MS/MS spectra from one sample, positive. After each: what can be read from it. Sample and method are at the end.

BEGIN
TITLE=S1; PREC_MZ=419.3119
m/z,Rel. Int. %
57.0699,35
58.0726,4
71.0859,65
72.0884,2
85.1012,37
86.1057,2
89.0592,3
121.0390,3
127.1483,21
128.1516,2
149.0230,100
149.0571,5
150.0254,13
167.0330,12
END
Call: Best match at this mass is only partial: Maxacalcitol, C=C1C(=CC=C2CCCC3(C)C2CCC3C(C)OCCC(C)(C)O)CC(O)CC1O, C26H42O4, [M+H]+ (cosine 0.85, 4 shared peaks). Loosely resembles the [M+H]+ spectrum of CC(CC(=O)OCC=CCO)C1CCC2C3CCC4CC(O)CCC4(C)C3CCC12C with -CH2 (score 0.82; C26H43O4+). Formula candidates: C26H43O4+ 0.52; C24H44NaO4+ 0.10. Fragments with one fitting formula: 85.1012 C6H13+, 71.0859 C5H11+, 57.0699 C4H9+. Eluted at 1596 s.

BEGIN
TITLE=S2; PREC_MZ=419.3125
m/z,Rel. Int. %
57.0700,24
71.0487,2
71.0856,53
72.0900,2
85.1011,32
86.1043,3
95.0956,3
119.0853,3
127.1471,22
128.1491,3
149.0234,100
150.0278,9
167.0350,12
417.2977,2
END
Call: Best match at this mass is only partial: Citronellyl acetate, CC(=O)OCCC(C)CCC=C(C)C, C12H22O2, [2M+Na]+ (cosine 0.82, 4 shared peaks). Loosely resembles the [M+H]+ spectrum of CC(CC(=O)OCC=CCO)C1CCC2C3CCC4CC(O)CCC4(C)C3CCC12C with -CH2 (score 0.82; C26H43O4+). Formula candidates: C26H43O4+ 0.66. Fragments with one fitting formula: 85.1011 C6H13+, 71.0856 C5H11+, 57.0700 C4H9+. Eluted at 1585 s.

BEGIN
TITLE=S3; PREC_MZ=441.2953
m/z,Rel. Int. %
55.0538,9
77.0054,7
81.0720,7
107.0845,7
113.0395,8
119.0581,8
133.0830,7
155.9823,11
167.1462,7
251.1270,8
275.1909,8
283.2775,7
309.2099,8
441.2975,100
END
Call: Ion formula probably C26H42NaO4+. A better scan would help confirm this. Eluted at 1606 s.

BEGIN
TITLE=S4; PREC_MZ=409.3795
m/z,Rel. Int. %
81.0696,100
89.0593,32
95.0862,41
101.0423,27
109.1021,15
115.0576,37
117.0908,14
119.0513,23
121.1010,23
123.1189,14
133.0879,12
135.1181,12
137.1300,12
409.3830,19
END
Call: Ion formula C30H49+; adduct and structure open. A better scan would help confirm this. Eluted at 1598 s.

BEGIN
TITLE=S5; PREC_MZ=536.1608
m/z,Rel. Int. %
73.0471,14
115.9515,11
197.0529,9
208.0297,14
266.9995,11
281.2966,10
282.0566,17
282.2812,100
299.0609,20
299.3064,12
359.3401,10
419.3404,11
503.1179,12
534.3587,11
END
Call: Likely siloxane background ion. A better scan would help confirm this. (p = 0.91). Eluted at 1627 s.

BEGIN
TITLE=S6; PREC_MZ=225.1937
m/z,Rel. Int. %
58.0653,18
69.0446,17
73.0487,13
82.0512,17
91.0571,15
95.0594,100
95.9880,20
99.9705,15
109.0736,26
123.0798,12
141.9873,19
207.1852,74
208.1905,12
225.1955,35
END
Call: Likely formula C13H24N2O ([M+H]+, ion C13H25N2O+). A better scan would help confirm this. (p = 0.76). Eluted at 1617 s.

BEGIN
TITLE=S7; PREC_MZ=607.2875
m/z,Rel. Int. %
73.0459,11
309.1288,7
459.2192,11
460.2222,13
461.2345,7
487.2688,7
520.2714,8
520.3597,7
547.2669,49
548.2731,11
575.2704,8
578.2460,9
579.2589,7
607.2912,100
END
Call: Ion formula probably C36H39N4O5+. A better scan would help confirm this. (p = 0.76). Eluted at 1610 s.
Candidates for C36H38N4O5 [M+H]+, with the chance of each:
  0.15 C=Cc1c(C)c2cc3nc(c4c5[nH]c(cc6nc(cc1[nH]2)C(C)=C6CC)c(C)c5=C(O)C4C(=O)OC)C(CCC(=O)OC)C=3C
  0.04 C=CC1=C(C)c2cc3nc(c4c5[nH]c(cc6[nH]c(cc1n2)c(C)c6CC)c(C)c5C(=O)OC(=O)C4)C(CCCOC(C)=O)C3C
  0.03 C=CC1=C(C)c2cc3[nH]c(cc4c(CCC(=O)O)c(C)c(cc5nc(cc1n2)C(C)=C5C=C)n4CCO)c(CCC(=O)O)c3C
  0.78 something else

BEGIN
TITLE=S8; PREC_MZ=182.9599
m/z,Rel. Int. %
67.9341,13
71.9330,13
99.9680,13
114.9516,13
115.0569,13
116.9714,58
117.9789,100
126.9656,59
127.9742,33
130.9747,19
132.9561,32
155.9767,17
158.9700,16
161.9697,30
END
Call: Likely inorganic or metal-containing ion. A better scan would help confirm this. (p = 0.64). Eluted at 1630 s.

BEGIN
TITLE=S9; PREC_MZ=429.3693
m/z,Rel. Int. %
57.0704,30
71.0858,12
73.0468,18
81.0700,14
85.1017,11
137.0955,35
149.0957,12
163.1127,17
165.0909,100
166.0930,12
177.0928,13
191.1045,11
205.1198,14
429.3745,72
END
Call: Ion formula probably C29H49O2+. (p = 0.88). Eluted at 1589 s.

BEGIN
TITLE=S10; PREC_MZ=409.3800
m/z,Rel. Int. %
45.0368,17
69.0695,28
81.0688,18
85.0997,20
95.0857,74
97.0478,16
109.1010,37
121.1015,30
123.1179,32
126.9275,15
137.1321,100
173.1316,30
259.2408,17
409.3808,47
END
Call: Likely formula C30H50O ([M+H-H2O]+, ion C30H49+). A better scan would help confirm this. (p = 0.77). Eluted at 1604 s.

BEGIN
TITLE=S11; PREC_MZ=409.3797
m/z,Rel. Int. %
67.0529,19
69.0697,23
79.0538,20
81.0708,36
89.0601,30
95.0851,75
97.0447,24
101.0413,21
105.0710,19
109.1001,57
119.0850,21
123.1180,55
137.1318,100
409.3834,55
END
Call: Likely formula C30H50O ([M+H-H2O]+, ion C30H49+). A better scan would help confirm this. (p = 0.75). Eluted at 1604 s.

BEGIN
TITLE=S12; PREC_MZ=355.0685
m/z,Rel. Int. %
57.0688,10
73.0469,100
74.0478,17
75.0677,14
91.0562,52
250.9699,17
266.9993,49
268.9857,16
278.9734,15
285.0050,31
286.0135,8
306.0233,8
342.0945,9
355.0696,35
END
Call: Likely siloxane background ion. (p = 0.95). Eluted at 1608 s.

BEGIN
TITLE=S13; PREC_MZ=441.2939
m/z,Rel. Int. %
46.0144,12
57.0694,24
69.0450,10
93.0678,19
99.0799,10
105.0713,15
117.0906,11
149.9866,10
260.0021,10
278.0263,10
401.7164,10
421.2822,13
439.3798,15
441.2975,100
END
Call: Ion formula probably C26H42NaO4+. This spectrum alone may not be enough to confirm it. Eluted at 1595 s.

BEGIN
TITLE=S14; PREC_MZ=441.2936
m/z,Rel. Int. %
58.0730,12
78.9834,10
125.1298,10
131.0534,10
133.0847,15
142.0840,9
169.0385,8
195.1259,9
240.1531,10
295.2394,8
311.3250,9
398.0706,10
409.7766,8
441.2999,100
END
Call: Ion formula probably C26H42NaO4+. A better scan would help confirm this. Eluted at 1616 s.

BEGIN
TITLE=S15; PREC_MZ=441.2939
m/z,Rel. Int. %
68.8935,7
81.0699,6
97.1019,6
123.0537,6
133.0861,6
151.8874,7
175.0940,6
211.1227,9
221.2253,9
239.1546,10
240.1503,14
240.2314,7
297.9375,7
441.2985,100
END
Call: Ion formula probably C26H42NaO4+. A better scan would help confirm this. Eluted at 1612 s.

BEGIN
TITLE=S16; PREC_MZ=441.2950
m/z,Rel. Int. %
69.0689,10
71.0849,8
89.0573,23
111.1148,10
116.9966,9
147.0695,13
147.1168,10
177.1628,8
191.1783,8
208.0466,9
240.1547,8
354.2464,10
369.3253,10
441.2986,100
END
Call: Ion formula probably C26H42NaO4+. A better scan would help confirm this. Eluted at 1609 s.

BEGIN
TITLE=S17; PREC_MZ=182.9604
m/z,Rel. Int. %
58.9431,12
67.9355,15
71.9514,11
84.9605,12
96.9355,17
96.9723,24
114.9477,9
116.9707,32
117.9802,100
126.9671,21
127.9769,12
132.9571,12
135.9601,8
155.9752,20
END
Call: Likely inorganic or metal-containing ion. A better scan would help confirm this. (p = 0.78). Eluted at 1632 s.

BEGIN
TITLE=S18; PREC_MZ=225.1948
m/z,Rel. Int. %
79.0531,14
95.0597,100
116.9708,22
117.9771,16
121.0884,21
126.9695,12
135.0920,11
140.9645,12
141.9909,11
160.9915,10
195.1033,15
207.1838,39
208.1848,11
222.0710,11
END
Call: Assigned ions: 207.1838 C13H23N2+, 95.0597 C5H7N2+. Likely formula C13H24N2O ([M+H]+, ion C13H25N2O+). (p = 0.81). Eluted at 1618 s.

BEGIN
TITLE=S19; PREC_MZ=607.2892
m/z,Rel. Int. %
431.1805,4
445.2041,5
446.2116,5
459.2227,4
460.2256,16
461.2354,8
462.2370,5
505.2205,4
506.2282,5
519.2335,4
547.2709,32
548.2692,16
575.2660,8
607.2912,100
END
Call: Ion formula probably C36H39N4O5+. A better scan would help confirm this. (p = 0.73). Eluted at 1629 s.

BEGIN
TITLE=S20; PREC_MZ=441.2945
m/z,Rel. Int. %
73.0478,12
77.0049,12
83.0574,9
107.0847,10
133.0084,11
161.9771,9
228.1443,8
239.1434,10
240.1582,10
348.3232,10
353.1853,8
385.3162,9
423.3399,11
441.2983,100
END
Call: Ion formula probably C26H42NaO4+. A better scan would help confirm this. Eluted at 1613 s.

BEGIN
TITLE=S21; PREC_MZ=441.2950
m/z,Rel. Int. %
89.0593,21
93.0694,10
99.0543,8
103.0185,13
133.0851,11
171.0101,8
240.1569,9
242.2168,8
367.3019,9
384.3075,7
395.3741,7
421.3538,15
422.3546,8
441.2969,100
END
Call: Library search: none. No formula scored well. Fragments with one fitting formula: 93.0694 C7H9+, 89.0593 C4H9O2+. Often a marker: 89.0593 (polyethylene glycol unit); isomers are possible. Eluted at 1618 s.

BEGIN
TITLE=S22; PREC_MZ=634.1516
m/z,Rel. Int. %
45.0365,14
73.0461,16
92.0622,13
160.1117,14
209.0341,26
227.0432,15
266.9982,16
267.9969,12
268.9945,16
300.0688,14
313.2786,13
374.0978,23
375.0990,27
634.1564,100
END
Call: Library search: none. Formula candidates: C30H29NNaO13+ 0.08. Fragments with one fitting formula: 160.1117 C11H14N+. Eluted at 1611 s.

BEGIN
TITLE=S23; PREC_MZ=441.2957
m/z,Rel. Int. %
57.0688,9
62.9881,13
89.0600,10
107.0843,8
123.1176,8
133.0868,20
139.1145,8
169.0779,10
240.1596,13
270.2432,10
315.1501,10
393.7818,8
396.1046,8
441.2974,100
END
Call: Ion formula probably C26H42NaO4+. A better scan would help confirm this. Eluted at 1608 s.

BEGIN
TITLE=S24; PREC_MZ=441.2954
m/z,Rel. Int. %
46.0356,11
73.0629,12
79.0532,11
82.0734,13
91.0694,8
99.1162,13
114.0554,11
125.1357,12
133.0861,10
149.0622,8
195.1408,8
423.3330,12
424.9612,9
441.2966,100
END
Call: Ion formula probably C26H42NaO4+. A better scan would help confirm this. Eluted at 1605 s.

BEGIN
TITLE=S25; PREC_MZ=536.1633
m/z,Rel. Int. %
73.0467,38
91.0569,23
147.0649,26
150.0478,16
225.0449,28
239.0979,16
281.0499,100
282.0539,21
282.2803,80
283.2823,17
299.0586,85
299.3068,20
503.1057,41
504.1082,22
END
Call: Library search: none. No formula scored well. Eluted at 1613 s.

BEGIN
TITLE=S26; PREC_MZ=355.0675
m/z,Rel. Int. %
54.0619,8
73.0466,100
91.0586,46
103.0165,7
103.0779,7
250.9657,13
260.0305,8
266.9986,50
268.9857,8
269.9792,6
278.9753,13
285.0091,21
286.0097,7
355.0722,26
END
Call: Likely siloxane background ion. (p = 0.95). Eluted at 1608 s.

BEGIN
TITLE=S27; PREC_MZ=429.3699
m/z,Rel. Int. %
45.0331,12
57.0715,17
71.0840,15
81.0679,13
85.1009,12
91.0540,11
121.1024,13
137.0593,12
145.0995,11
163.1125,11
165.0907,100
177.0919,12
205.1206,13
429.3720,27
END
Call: Ion formula probably C29H49O2+. Likely class: Prenol lipids. (p = 0.86). Eluted at 1603 s.
Candidates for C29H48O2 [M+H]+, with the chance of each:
  0.30 C=C(C)CCCC(C)CCCC(C)CCCC1(C)CCc2c(C)c(O)c(C)c(C)c2O1
  0.04 Cc1c(C)c2c(c(C)c1O)CCC(C)(CCCC(C)CCCC(C)CCC1CC1C)O2
  0.66 something else

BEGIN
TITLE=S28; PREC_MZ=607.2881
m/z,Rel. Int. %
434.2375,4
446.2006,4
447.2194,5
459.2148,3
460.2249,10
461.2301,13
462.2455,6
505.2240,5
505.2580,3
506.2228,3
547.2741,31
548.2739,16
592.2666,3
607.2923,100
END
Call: Ion formula probably C36H39N4O5+. A better scan would help confirm this. (p = 0.79). Eluted at 1611 s.

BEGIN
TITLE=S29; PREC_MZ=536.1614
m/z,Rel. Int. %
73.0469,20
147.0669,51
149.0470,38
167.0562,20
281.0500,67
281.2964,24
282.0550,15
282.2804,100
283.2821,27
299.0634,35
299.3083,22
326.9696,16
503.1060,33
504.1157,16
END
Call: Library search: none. No formula scored well. Eluted at 1611 s.

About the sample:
Organism or sample type: Nepenthes x ventrata
Acquired on: Bruker Daltonics maXis series
Preparation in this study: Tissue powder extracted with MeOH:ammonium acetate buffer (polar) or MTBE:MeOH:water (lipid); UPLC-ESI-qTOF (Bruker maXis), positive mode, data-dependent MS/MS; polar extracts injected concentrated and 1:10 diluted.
Run details: treatment: untreated (no prey); material: pitcher tissue; method: diluted 1:10 injection, positive mode; time: 72 h; extract: polar (methanol buffer)
Study: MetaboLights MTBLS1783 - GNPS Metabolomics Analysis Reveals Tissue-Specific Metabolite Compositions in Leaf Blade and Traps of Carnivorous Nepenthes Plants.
Tags: GNPS Metabolomics MetaboLights
Accession: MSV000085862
